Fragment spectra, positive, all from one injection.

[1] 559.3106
55.055 : 4 (C4H7+); 70.065 : 45 (C4H8N+);
71.069 : 4; 72.081 : 100 (C4H10N+);
84.044 : 7 (C4H6NO+); 84.081 : 7 (C5H10N+);
86.097 : 74 (C5H12N+); 101.071 : 5 (C4H9N2O+);
102.055 : 6 (C4H8NO2+); 110.071 : 15 (C5H8N3+);
129.103 : 13; 143.118 : 29 (C7H15N2O+);
157.134 : 8 (C8H17N2O+); 159.076 : 7 (C6H11N2O3+);
171.113 : 29 (C8H15N2O2+); 183.978 : 4;
185.129 : 7 (C9H17N2O2+); 185.163 : 4;
187.071 : 25 (C7H11N2O4+); 232.124 : 4;
258.109 : 20 (C10H16N3O5+); 286.140 : 50 (C12H20N3O5+);
343.198 : 7; 357.177 : 21 (C15H25N4O6+);
371.192 : 8 (C16H27N4O6+); 442.268 : 5;
470.259 : 5; 471.935 : 5
-> C24H43N6O9+; most likely C24H42N6O9 as [M+H]+. No structure assigned. (p = 0.90). RT = 125 s

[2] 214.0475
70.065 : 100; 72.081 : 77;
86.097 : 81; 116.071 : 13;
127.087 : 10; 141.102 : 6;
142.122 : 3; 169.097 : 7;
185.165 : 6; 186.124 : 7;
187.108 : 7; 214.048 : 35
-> Best ion formula, uncertain: C10H9NNaO3+. Another ion of the same compound would help confirm this. Much of the strong signal is not assigned to this ion. RT = 133 s

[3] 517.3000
70.066 : 50 (C4H8N+); 72.081 : 42 (C4H10N+);
74.060 : 13 (C3H8NO+); 75.056 : 23 (C2H7N2O+);
84.045 : 20 (C4H6NO+); 84.081 : 23 (C5H10N+);
86.097 : 77 (C5H12N+); 101.071 : 20 (C4H9N2O+);
102.055 : 8 (C4H8NO2+); 110.071 : 100 (C5H8N3+);
120.081 : 23 (C8H10N+); 129.066 : 8 (C5H9N2O2+);
129.102 : 18; 159.077 : 8 (C6H11N2O3+);
169.061 : 16 (C7H9N2O3+); 171.113 : 7 (C8H15N2O2+);
173.128 : 74 (C8H17N2O2+); 186.087 : 50 (C7H12N3O3+);
201.124 : 36 (C9H17N2O3+); 215.140 : 7 (C10H19N2O3+);
242.149 : 14; 243.134 : 22 (C11H19N2O4+);
257.140 : 24 (C14H17N4O+); 260.161 : 7 (C11H22N3O4+);
285.133 : 24 (C14H21O6+); 288.119 : 16 (C11H18N3O6+);
300.157 : 13 (C13H22N3O5+); 317.179 : 11 (C8H25N6O7+)
-> C22H41N6O8+; most likely C22H40N6O8 as [M+H]+. No structure assigned. (p = 0.83). RT = 135 s

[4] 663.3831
70.065 : 15 (C4H8N+); 73.874 : 3;
79.066 : 3; 84.081 : 3;
86.097 : 29 (C5H12N+); 101.071 : 4 (C4H9N2O+);
110.071 : 13 (C5H8N3+); 120.081 : 4 (C8H10N+);
124.087 : 100 (C6H10N3+); 148.930 : 3;
181.109 : 7 (C8H13N4O+); 209.104 : 40 (C9H13N4O2+);
281.126 : 7; 294.192 : 7;
304.178 : 5 (C15H22N5O2+); 322.188 : 19;
326.862 : 4; 366.141 : 15 (C15H20N5O6+);
376.198 : 4; 394.210 : 21 (C18H28N5O5+);
421.256 : 6; 446.195 : 4;
451.232 : 42; 451.363 : 3;
564.314 : 29 (C26H42N7O7+); 654.920 : 4;
663.385 : 8 (C31H51N8O8+ precursor)
-> Best ion formula, uncertain: C31H51N8O8+. Another ion of the same compound would help confirm this. (p = 0.59). RT = 133 s

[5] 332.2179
55.055 : 4 (C4H7+); 70.066 : 13 (C4H8N+);
72.081 : 100 (C4H10N+); 74.060 : 34 (C3H8NO+);
84.045 : 6 (C4H6NO+); 84.081 : 8 (C5H10N+);
86.097 : 58 (C5H12N+); 110.071 : 6 (C5H8N3+);
111.092 : 4; 120.081 : 10 (C8H10N+);
128.107 : 32 (C7H14NO+); 129.102 : 6;
130.086 : 4 (C6H12NO2+); 132.102 : 17 (C6H14NO2+);
136.076 : 6 (C8H10NO+); 138.092 : 4 (C8H12NO+);
142.123 : 6 (C8H16NO+); 147.113 : 4 (C6H15N2O2+);
155.118 : 6 (C8H15N2O+); 173.129 : 61 (C8H17N2O2+);
183.113 : 5 (C9H15N2O2+); 187.144 : 22 (C9H19N2O2+);
197.129 : 6 (C10H17N2O2+); 201.124 : 44 (C9H17N2O3+);
215.139 : 10 (C10H19N2O3+); 219.134 : 6 (C9H19N2O4+);
233.150 : 40 (C10H21N2O4+); 314.207 : 4 (C15H28N3O4+)
-> C15H30N3O5+; most likely C15H29N3O5 as [M+H]+. No structure assigned. (p = 0.99). RT = 132 s.
Structure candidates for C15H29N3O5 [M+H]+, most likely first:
- 7% Leu-Thr-Val, CC(C)CC(N)C(=O)NC(C(=O)NC(C(=O)O)C(C)C)C(C)O
- 7% Val-Thr-Leu, CC(C)CC(NC(=O)C(NC(=O)C(N)C(C)C)C(C)O)C(=O)O
- 86% not listed

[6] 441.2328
57.034 : 5 (C3H5O+); 70.066 : 73 (C4H8N+);
72.081 : 27 (C4H10N+); 73.029 : 6 (C3H5O2+);
84.081 : 16 (C5H10N+); 86.097 : 33 (C5H12N+);
87.056 : 5 (C3H7N2O+); 88.040 : 11 (C3H6NO2+);
97.029 : 13 (C5H5O2+); 110.071 : 36 (C5H8N3+);
115.040 : 5 (C5H7O3+); 116.071 : 20 (C5H10NO2+);
120.081 : 11 (C8H10N+); 127.087 : 4 (C6H11N2O+);
129.102 : 13; 136.076 : 17 (C8H10NO+);
145.029 : 17 (C9H5O2+); 147.044 : 4 (C9H7O2+);
177.055 : 100 (C10H9O3+); 178.059 : 4;
185.093 : 13 (C8H13N2O3+); 213.088 : 5 (C9H13N2O4+);
229.080 : 12; 229.155 : 11 (C11H21N2O3+);
284.122 : 4; 309.097 : 4 (C15H17O7+);
328.148 : 35; 441.233 : 60 (C20H33N4O7+ precursor)
-> Best ion formula, uncertain: C20H33N4O7+. Another ion of the same compound would help confirm this. (p = 0.72). RT = 127 s

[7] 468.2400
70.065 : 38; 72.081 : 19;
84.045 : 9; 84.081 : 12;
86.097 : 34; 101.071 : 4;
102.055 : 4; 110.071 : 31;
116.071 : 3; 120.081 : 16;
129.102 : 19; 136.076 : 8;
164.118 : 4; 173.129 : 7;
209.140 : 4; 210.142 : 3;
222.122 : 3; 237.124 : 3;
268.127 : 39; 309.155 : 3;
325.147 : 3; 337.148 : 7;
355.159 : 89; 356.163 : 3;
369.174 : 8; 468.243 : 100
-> Small ions: 136.076 C8H10NO+, 120.081 C8H10N+, 110.071 C5H8N3+, 86.097 C5H12N+, 84.081 C5H10N+, 84.045 C4H6NO+, 72.081 C4H10N+, 70.065 C4H8N+. Commonly read as 120.081 (phenylalanine immonium), 110.071 (histidine immonium), 86.097 (leucine or isoleucine immonium), though other structures fit. RT = 128 s

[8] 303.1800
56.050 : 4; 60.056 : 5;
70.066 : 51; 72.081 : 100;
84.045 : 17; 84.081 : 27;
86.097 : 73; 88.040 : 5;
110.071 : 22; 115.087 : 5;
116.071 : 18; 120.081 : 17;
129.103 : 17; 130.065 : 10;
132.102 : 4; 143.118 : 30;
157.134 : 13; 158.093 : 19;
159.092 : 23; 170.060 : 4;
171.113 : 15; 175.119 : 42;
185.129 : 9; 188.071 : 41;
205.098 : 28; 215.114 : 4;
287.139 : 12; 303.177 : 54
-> Small ions: 158.093 C6H12N3O2+, 143.118 C7H15N2O+, 130.065 C9H8N+, 120.081 C8H10N+, 116.071 C5H10NO2+, 110.071 C5H8N3+, 88.040 C3H6NO2+, 86.097 C5H12N+, 84.081 C5H10N+, 84.045 C4H6NO+, 72.081 C4H10N+, 70.066 C4H8N+. Commonly read as 120.081 (phenylalanine immonium), 110.071 (histidine immonium), 86.097 (leucine or isoleucine immonium), though other structures fit. Tentative formulas, best first: C16H23N4O2+ (97% of fragment height). RT = 130 s

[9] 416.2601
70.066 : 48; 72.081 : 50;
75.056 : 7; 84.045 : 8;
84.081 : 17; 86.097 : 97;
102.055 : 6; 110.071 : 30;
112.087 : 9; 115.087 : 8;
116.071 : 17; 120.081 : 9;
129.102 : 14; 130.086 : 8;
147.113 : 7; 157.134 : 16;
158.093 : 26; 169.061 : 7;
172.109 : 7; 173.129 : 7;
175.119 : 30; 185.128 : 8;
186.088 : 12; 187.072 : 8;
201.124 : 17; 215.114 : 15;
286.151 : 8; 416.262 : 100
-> Small ions: 173.129 C8H17N2O2+, 169.061 C7H9N2O3+, 158.093 C6H12N3O2+, 157.134 C8H17N2O+, 130.086 C6H12NO2+, 120.081 C8H10N+, 116.071 C5H10NO2+, 115.087 C5H11N2O+, 112.087 C5H10N3+, 110.071 C5H8N3+, 102.055 C4H8NO2+, 86.097 C5H12N+, 84.081 C5H10N+, 84.045 C4H6NO+, 75.056 C2H7N2O+, 72.081 C4H10N+, 70.066 C4H8N+. Commonly read as 110.071 (histidine immonium), 86.097 (leucine or isoleucine immonium), 84.081 (lysine or pipecolate immonium), though other structures fit. RT = 129 s

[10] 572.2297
70.066 : 100 (C4H8N+); 71.069 : 6;
72.081 : 34 (C4H10N+); 84.045 : 6 (C4H6NO+);
84.081 : 29 (C5H10N+); 86.097 : 50 (C5H12N+);
101.071 : 9 (C4H9N2O+); 102.055 : 6 (C4H8NO2+);
110.072 : 5 (C5H8N3+); 116.071 : 8 (C5H10NO2+);
120.081 : 5 (C8H10N+); 129.102 : 27;
136.076 : 39 (C8H10NO+); 147.112 : 10 (C6H15N2O2+);
175.119 : 7 (C6H15N4O2+); 177.054 : 16 (C10H9O3+);
183.113 : 7 (C9H15N2O2+); 187.108 : 10 (C8H15N2O3+);
201.123 : 6 (C9H17N2O3+); 213.124 : 6;
215.140 : 30; 216.142 : 8;
235.145 : 10; 310.177 : 18;
342.143 : 17 (C16H21N3NaO4+); 386.167 : 6;
457.204 : 26 (C21H30N4NaO6+); 572.230 : 29 (C25H35N5NaO9+ precursor)
-> Best ion formula, uncertain: C25H35N5NaO9+. (p = 0.66). RT = 132 s

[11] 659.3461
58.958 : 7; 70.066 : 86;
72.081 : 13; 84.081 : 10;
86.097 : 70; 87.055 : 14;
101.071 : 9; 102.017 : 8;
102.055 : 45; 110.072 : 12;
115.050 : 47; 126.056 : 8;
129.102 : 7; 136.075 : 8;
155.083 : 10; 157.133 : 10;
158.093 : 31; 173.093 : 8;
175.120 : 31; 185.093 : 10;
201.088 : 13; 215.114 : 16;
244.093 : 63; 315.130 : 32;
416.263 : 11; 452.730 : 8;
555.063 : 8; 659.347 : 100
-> Small ions: 126.056 C6H8NO2+, 115.050 C4H7N2O2+, 102.055 C4H8NO2+, 101.071 C4H9N2O+, 87.055 C3H7N2O+, 86.097 C5H12N+, 84.081 C5H10N+, 72.081 C4H10N+, 70.066 C4H8N+. Commonly read as 86.097 (leucine or isoleucine immonium), 70.066 (proline immonium), though other structures fit. RT = 131 s

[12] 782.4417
53.995 : 4; 70.066 : 12 (C4H8N+);
86.096 : 19 (C5H12N+); 124.087 : 100 (C6H10N3+);
209.103 : 11 (C9H13N4O2+); 281.123 : 6 (C11H21O8+);
394.212 : 6; 451.229 : 18
-> Best ion formula, uncertain: C35H60N9O11+. (p = 0.77). RT = 134 s

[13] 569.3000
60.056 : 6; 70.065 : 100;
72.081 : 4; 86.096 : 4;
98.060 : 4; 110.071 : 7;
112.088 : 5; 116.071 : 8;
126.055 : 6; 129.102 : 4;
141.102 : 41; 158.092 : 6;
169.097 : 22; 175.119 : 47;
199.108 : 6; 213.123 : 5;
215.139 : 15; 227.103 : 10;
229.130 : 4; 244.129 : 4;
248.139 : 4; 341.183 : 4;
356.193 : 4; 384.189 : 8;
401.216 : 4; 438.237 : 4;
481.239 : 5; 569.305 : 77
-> Small ions: 158.092 C6H12N3O2+, 126.055 C6H8NO2+, 116.071 C5H10NO2+, 110.071 C5H8N3+, 70.065 C4H8N+. Commonly read as 70.065 (proline immonium), though other structures fit. RT = 132 s

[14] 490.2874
60.045 : 8 (C2H6NO+); 70.066 : 28 (C4H8N+);
72.081 : 35 (C4H10N+); 74.060 : 17 (C3H8NO+);
84.045 : 12 (C4H6NO+); 84.081 : 14 (C5H10N+);
86.097 : 100 (C5H12N+); 102.055 : 4 (C4H8NO2+);
110.072 : 9 (C5H8N3+); 118.086 : 9 (C5H12NO2+);
129.102 : 11; 130.086 : 26 (C6H12NO2+);
143.118 : 54 (C7H15N2O+); 147.113 : 8 (C6H15N2O2+);
157.097 : 11 (C7H13N2O2+); 171.113 : 21 (C8H15N2O2+);
173.129 : 4 (C8H17N2O2+); 175.108 : 14 (C7H15N2O3+);
185.092 : 41 (C8H13N2O3+); 198.088 : 9 (C8H12N3O3+);
201.124 : 11 (C9H17N2O3+); 203.103 : 18 (C8H15N2O4+);
229.119 : 9 (C10H17N2O4+); 242.114 : 43 (C10H16N3O4+);
243.134 : 4 (C11H19N2O4+); 260.124 : 29 (C10H18N3O5+);
345.215 : 20 (C15H29N4O5+); 373.209 : 15 (C16H29N4O6+)
-> C21H40N5O8+; most likely C21H39N5O8 as [M+H]+. No structure assigned. (p = 0.89). RT = 128 s

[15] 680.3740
70.066 : 25 (C4H8N+); 72.081 : 3;
86.097 : 3; 110.071 : 17 (C5H8N3+);
166.062 : 9 (C7H8N3O2+); 167.093 : 4 (C7H11N4O+);
186.123 : 3; 195.088 : 25 (C8H11N4O2+);
229.155 : 28 (C11H21N2O3+); 239.114 : 100 (C10H15N4O3+);
252.110 : 4 (C10H14N5O3+); 333.169 : 4;
353.158 : 53; 379.171 : 4;
424.231 : 9; 452.226 : 41;
453.230 : 5
-> C30H50N9O9+; most likely C30H49N9O9 as [M+H]+. No structure assigned. (p = 0.84). RT = 131 s

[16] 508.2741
70.065 : 100 (C4H8N+); 72.081 : 94 (C4H10N+);
84.044 : 31 (C4H6NO+); 84.081 : 35 (C5H10N+);
86.097 : 81 (C5H12N+); 88.040 : 7 (C3H6NO2+);
101.072 : 10 (C4H9N2O+); 102.055 : 19 (C4H8NO2+);
110.072 : 40 (C5H8N3+); 116.071 : 10 (C5H10NO2+);
120.081 : 47 (C8H10N+); 127.087 : 11 (C6H11N2O+);
129.102 : 42; 130.086 : 9 (C6H12NO2+);
136.076 : 28 (C8H10NO+); 147.113 : 12 (C6H15N2O2+);
157.098 : 7 (C7H13N2O2+); 172.074 : 8;
175.086 : 10 (C10H11N2O+); 175.119 : 23 (C6H15N4O2+);
187.108 : 57 (C8H15N2O3+); 249.097 : 8 (C10H17O7+);
254.118 : 30 (C16H16NO2+); 336.189 : 9 (C12H26N5O6+);
393.211 : 24; 396.184 : 8;
437.237 : 32; 508.278 : 93 (C24H38N5O7+ precursor)
-> Best ion formula, uncertain: C24H38N5O7+. Another ion of the same compound would help confirm this. (p = 0.72). RT = 130 s

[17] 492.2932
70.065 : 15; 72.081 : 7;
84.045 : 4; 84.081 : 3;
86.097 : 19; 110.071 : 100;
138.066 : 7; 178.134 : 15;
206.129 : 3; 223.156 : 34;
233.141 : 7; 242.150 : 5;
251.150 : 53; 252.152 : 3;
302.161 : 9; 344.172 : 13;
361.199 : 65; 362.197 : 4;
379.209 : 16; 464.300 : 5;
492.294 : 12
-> Small ions: 110.071 C5H8N3+, 86.097 C5H12N+, 72.081 C4H10N+, 70.065 C4H8N+. Commonly read as 110.071 (histidine immonium), 86.097 (leucine or isoleucine immonium), 70.065 (proline immonium), though other structures fit. RT = 134 s

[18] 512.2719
70.065 : 67 (C4H8N+); 72.081 : 26 (C4H10N+);
84.045 : 16 (C4H6NO+); 84.081 : 28 (C5H10N+);
86.097 : 59 (C5H12N+); 88.040 : 8 (C3H6NO2+);
102.055 : 7 (C4H8NO2+); 110.071 : 42 (C5H8N3+);
116.071 : 6 (C5H10NO2+); 120.081 : 10 (C8H10N+);
126.055 : 7 (C6H8NO2+); 129.102 : 7;
133.061 : 6 (C4H9N2O3+); 136.076 : 39 (C8H10NO+);
138.055 : 9 (C7H8NO2+); 175.119 : 6 (C6H15N4O2+);
183.113 : 7 (C9H15N2O2+); 201.124 : 7;
213.124 : 33 (C10H17N2O3+); 217.082 : 8 (C8H13N2O5+);
256.091 : 41 (C8H15N3NaO5+); 267.109 : 8;
300.118 : 23; 369.176 : 23;
412.217 : 5 (C16H31N5NaO6+); 413.201 : 30 (C16H30N4NaO7+);
468.244 : 19; 512.271 : 100 (C21H39N5NaO8+ precursor)
-> Best ion formula, uncertain: C21H39N5NaO8+. (p = 0.69). RT = 129 s

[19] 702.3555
70.065 : 46 (C4H8N+); 86.097 : 20 (C5H12N+);
110.072 : 10 (C5H8N3+); 136.077 : 6;
303.119 : 13; 323.029 : 6;
331.113 : 12; 334.137 : 7;
347.143 : 7; 349.125 : 7;
351.162 : 7; 402.183 : 9;
446.212 : 10; 447.215 : 8;
477.446 : 6; 545.251 : 11;
569.287 : 6; 589.270 : 22;
702.356 : 100 (C30H49N9NaO9+ precursor)
-> C30H49N9NaO9+; most likely C30H49N9O9 as [M+Na]+. No structure assigned. Another ion of the same compound would help confirm this. (p = 0.79). RT = 130 s

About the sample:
Species: Mus musculus
Instrument: Q Exactive
This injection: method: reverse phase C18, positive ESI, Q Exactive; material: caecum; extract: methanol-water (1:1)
Data set: ABX 3D Mouse Plates 1-16
